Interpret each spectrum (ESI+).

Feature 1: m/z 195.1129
70.0658:46[C4H8N+] 72.0814:36[C4H10N+] 98.0605:19[C5H8NO+] 98.0969:10[C6H12N+] 100.0760:7[C5H10NO+] 108.0447:15[C6H6NO+] 110.0603:21[C6H8NO+] 113.0712:23[C5H9N2O+] 124.1122:15[C8H14N+] 133.0760:47[C8H9N2+] 134.0600:13[C8H8NO+] 141.1385:8 151.0865:23[C8H11N2O+] 152.0706:18[C8H10NO2+] 153.1020:8[C8H13N2O+] 169.1334:25 179.0816:100[C9H11N2O2+] 179.1176:59
Identity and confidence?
C10H15N2O2+; most likely C10H14N2O2 as [M+H]+. No structure assigned. (p = 0.84). Retention 108 s.

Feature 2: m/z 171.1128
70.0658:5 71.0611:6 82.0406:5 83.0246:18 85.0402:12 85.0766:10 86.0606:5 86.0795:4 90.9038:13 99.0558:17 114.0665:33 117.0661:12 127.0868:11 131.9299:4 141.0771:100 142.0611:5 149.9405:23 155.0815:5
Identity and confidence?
C8H15N2O2+; most likely C8H14N2O2 as [M+H]+. No structure assigned. Retention 100 s.

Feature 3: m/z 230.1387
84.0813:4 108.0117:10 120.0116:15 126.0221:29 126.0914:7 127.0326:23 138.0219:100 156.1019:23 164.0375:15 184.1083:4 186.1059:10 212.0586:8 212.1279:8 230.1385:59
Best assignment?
Tentative composition C11H20NO4+. Much of the strong signal is not assigned to this ion. Retention 93 s.

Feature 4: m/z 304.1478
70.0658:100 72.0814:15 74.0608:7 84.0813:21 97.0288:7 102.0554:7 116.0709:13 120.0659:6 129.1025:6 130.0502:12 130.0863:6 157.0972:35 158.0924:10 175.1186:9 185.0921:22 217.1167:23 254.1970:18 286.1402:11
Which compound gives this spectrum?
By mass alone: 130.0863 C6H12NO2+, 129.1025 C6H13N2O+, 120.0659 C4H10NO3+, 116.0709 C5H10NO2+, 102.0554 C4H8NO2+, 97.0288 C5H5O2+, 84.0813 C5H10N+. No formula scored well. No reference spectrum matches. Retention 89 s.

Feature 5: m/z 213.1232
70.0658:12[C4H8N+] 72.0815:20[C4H10N+] 84.0450:30[C4H6NO+] 84.0814:16[C5H10N+] 86.0970:100[C5H12N+] 104.0711:9[C4H10NO2+] 109.0764:18[C6H9N2+] 110.0241:9[C5H4NO2+] 127.0869:11[C6H11N2O+] 130.0500:45[C5H8NO3+] 137.0710:17[C7H9N2O+] 142.0863:7[C7H12NO2+] 152.0706:27[C8H10NO2+] 155.0815:10[C7H11N2O2+] 169.1164:11 183.0765:25[C8H11N2O3+] 187.1079:11[C8H15N2O3+] 197.1284:22
Identity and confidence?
C10H17N2O3+; most likely C10H16N2O3 as [M+H]+. No structure assigned. (p = 0.75). Retention 106 s.

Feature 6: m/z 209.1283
70.0658:100[C4H8N+] 81.0453:15[C4H5N2+] 84.0814:17[C5H10N+] 86.0970:64[C5H12N+] 87.0446:13[C4H7O2+] 97.0289:13[C5H5O2+] 98.0605:28[C5H8NO+] 114.0916:13[C6H12NO+] 118.0324:51 122.0714:16 125.0712:17[C6H9N2O+] 138.1278:16[C9H16N+] 139.0977:13 151.1230:26[C9H15N2+] 165.1019:41[C9H13N2O+] 168.0656:23 183.1492:24 193.0967:48[C10H13N2O2+]
Annotation?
Tentative composition C11H17N2O2+. (p = 0.84). Retention 105 s.

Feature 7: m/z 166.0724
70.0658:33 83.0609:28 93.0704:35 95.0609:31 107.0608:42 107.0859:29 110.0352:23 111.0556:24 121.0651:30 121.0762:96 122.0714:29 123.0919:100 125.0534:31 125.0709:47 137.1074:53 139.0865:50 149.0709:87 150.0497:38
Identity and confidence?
Tentative composition C6H8N5O+. A better scan would help confirm this. Much of the strong signal is not assigned to this ion. Retention 102 s.

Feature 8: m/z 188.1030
70.0658:24[C4H8N+] 114.0552:100[C5H8NO2+] 128.0708:14[C6H10NO2+] 142.0864:15 188.1039:5[C7H14N3O3+ precursor]
Which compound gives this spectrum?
C7H14N3O3+; most likely C7H13N3O3 as [M+H]+. No structure assigned. (p = 0.73). Retention 98 s.
Candidates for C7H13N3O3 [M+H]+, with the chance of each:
5-(3-methylguanidino)-2-oxopentanoate, CNC(=N)NCCCC(=O)C(=O)O: 0.15
not listed: 0.85

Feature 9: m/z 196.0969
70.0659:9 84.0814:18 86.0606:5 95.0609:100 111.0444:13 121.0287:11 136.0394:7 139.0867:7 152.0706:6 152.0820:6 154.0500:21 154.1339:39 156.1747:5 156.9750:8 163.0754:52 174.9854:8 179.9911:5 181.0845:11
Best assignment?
C10H14NO3+; most likely C10H13NO3 as [M+H]+. No structure assigned. Much of the strong signal is not assigned to this ion. Retention 85 s.

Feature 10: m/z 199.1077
70.0658:27[C4H8N+] 82.0657:98[C5H8N+] 84.0450:25[C4H6NO+] 84.0813:43[C5H10N+] 86.0970:21[C5H12N+] 88.0399:88[C3H6NO2+] 109.0765:21[C6H9N2+] 110.0604:23[C6H8NO+] 114.0915:38[C6H12NO+] 123.0555:61[C6H7N2O+] 127.0388:23[C6H7O3+] 141.0657:41[C6H9N2O2+] 141.1022:69[C7H13N2O+] 142.0863:47[C7H12NO2+] 155.0814:100[C7H11N2O2+] 155.1176:26[C8H15N2O+] 169.0607:32[C7H9N2O3+] 183.1119:46
What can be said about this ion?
C9H15N2O3+; most likely C9H14N2O3 as [M+H]+. No structure assigned. (p = 0.84). Retention 92 s.

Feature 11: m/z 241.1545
70.0658:20[C4H8N+] 84.0450:11[C4H6NO+] 84.0814:100[C5H10N+] 86.0970:13[C5H12N+] 98.0970:12[C6H12N+] 100.0761:8[C5H10NO+] 114.0553:21[C5H8NO2+] 128.0708:12[C6H10NO2+] 128.0819:11 152.0582:21[C7H8N2O2+•] 153.1021:7[C8H13N2O+] 179.1178:25[C10H15N2O+] 184.1162:12 197.1052:11[C10H15NO3+•] 197.1284:62[C10H17N2O2+] 198.1021:7 199.1074:9[C9H15N2O3+] 225.1228:35[C11H17N2O3+]
Annotation?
Tentative composition C12H21N2O3+. (p = 0.65). Retention 110 s.

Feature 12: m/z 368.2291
70.0658:43[C4H8N+] 72.0814:21[C4H10N+] 84.0813:20[C5H10N+] 86.0969:23[C5H12N+] 87.1003:6 110.0716:63[C5H8N3+] 111.0749:22 112.0871:11[C5H10N3+] 116.0707:10[C5H10NO2+] 118.0866:13[C5H12NO2+] 156.0768:100[C6H10N3O2+] 157.0809:47 157.1075:10 184.0901:10 186.1688:6 213.1234:16[C10H17N2O3+] 254.1621:10[C11H20N5O2+] 270.1633:8
Annotation?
Tentative composition C17H30N5O4+. (p = 0.58). Retention 111 s.
Candidates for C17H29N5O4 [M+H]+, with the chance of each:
CCC(C)C(N)C(=O)NC(C(=O)NC(Cc1cnc[nH]1)C(=O)O)C(C)C: 0.15
CCC(C)C(NC(=O)C(N)C(C)C)C(=O)NC(Cc1cnc[nH]1)C(=O)O: 0.07
CC(C)CC(NC(=O)C(N)C(C)C)C(=O)NC(Cc1cnc[nH]1)C(=O)O: 0.03
not listed: 0.75

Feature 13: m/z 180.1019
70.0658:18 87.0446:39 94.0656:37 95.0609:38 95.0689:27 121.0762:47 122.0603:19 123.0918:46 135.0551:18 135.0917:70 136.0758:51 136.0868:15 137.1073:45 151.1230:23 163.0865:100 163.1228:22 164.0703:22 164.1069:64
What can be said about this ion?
C10H14NO2+; most likely C10H13NO2 as [M+H]+. No structure assigned. Much of the strong signal is not assigned to this ion. Retention 104 s.

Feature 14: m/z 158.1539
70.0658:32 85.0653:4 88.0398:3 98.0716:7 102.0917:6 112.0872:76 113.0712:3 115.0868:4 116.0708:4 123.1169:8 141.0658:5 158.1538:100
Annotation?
C9H20NO+; most likely C9H19NO as [M+H]+. No structure assigned. Retention 96 s.

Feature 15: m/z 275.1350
70.0658:53[C4H8N+] 84.0814:15[C5H10N+] 95.0609:9[C5H7N2+] 97.0289:11[C5H5O2+] 100.0398:9[C4H6NO2+] 112.0873:20[C5H10N3+] 115.0869:9[C5H11N2O+] 116.0709:18[C5H10NO2+] 118.0865:19[C5H12NO2+] 130.0500:14[C5H8NO3+] 140.0818:9[C6H10N3O+] 158.0924:11[C6H12N3O2+] 175.1190:42[C6H15N4O2+] 197.0921:9[C9H13N2O3+] 216.0865:9[C9H14NO5+] 239.0745:13 240.0979:10[C10H14N3O4+] 275.1349:100[C10H19N4O5+ precursor]
Annotation?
[M+H]+ of C10H18N4O5; a weak lead is 5-carbamimidamido-2-(3-carboxypropanoylamino)pentanoic acid, NC(N)=NCCCC(NC(=O)CCC(=O)O)C(=O)O or something close to it. Class: Carboxylic acids and derivatives. (p = 0.52). Retention 101 s.

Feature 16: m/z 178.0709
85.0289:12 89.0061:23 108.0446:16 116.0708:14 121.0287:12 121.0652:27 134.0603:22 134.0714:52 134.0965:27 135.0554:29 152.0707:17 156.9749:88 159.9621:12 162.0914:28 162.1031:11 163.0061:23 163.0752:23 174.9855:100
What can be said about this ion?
Tentative composition C6H12NO5+. A better scan would help confirm this. Much of the strong signal is not assigned to this ion. Retention 84 s.

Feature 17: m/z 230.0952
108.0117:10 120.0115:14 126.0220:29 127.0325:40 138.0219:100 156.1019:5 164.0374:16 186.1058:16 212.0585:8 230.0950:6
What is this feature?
Tentative composition C9H16N3O2S+. A better scan would help confirm this. Retention 89 s.

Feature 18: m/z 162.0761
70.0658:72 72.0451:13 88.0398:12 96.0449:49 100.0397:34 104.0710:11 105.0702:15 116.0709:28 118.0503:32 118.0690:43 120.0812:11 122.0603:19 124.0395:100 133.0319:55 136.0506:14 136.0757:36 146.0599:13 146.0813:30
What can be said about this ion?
C6H12NO4+; most likely C6H11NO4 as [M+H]+. No structure assigned. Retention 93 s.

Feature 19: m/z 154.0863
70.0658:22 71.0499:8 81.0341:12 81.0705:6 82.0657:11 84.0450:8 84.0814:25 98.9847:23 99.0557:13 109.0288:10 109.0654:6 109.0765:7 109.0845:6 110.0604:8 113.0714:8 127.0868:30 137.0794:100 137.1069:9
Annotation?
The ion is C8H12NO2+. Much of the strong signal is not assigned to this ion. Retention 115 s.

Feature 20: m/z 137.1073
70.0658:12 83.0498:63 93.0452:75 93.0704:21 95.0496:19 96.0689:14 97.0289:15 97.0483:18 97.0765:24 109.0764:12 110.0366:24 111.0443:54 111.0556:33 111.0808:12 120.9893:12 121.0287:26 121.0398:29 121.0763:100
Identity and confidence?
Tentative composition C8H13N2+. Much of the strong signal is not assigned to this ion. Retention 83 s.

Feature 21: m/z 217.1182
70.0659:7[C4H8N+] 72.0814:5[C4H10N+] 74.0608:8[C3H8NO+] 84.0450:10[C4H6NO+] 84.0813:9[C5H10N+] 86.0970:100[C5H12N+] 88.0399:18[C3H6NO2+] 98.0606:11[C5H8NO+] 99.0558:10[C4H7N2O+] 104.0711:27[C4H10NO2+] 112.0760:9[C6H10NO+] 118.0863:10[C5H12NO2+] 124.0396:27[C6H6NO2+] 130.0500:6[C5H8NO3+] 144.0656:6[C6H10NO3+] 155.0816:20[C7H11N2O2+] 159.0765:12[C6H11N2O3+] 184.0606:9
Which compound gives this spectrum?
C9H17N2O4+; most likely C9H16N2O4 as [M+H]+. No structure assigned. Class: Carboxylic acids and derivatives. (p = 0.85). Retention 101 s.
Candidates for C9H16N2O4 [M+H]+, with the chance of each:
2,5-Bis(acetylamino)pentanoic acid, CC(=O)NCCCC(NC(C)=O)C(=O)O: 0.14
not listed: 0.86

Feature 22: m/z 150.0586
74.0243:7[C2H4NO2+] 74.0607:10[C3H8NO+] 86.0606:50[C4H8NO+] 87.0268:15[C4H7S+] 90.9038:86 96.0448:13[C5H6NO+] 102.0554:31[C4H8NO2+] 104.0347:16 104.0532:100[C4H10NS+] 108.9142:11 122.0602:5 124.0395:10 126.9245:10 131.9299:13 133.0318:76[C5H9O2S+] 150.0553:44
Identity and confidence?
[M+H]+ of C5H11NO2S; best candidate, uncertain: Methionine, CSCCC(N)C(=O)O. Class: Carboxylic acids and derivatives. (p = 0.57). Retention 97 s.
Candidates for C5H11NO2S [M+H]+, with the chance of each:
Methionine, CSCCC(N)C(=O)O: 0.57
not listed: 0.43

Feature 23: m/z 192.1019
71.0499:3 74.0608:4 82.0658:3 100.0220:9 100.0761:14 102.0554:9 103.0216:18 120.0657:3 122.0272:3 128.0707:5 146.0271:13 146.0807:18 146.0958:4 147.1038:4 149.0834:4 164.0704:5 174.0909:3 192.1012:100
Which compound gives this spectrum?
The ion is C11H14NO2+. A better scan would help confirm this. Retention 109 s.

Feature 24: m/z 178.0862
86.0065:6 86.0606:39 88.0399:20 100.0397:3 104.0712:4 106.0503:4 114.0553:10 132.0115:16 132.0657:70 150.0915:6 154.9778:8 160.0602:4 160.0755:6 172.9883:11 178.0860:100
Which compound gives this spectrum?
Tentative composition C10H12NO2+. Retention 88 s.

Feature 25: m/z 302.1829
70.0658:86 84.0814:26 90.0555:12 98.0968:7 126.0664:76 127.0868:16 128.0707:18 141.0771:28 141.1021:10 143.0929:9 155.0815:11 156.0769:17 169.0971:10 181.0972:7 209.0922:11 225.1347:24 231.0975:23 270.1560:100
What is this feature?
By mass alone: 169.0971 C8H13N2O2+, 156.0769 C6H10N3O2+, 155.0815 C7H11N2O2+, 143.0929 C5H11N4O+, 141.1021 C7H13N2O+, 141.0771 C5H9N4O+, 128.0707 C6H10NO2+, 127.0868 C6H11N2O+, 126.0664 C5H8N3O+, 98.0968 C6H12N+, 90.0555 C3H8NO2+, 84.0814 C5H10N+. No formula scored well. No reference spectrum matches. Retention 99 s.

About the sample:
Sample origin: Streptomyces cattleya
MS platform: Q Exactive
Study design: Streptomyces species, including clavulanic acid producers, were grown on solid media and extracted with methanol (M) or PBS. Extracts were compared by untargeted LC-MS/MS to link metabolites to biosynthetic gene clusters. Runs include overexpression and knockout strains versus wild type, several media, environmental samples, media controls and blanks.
Genotype: wild type
Medium: R5A
Extract: methanol
Study: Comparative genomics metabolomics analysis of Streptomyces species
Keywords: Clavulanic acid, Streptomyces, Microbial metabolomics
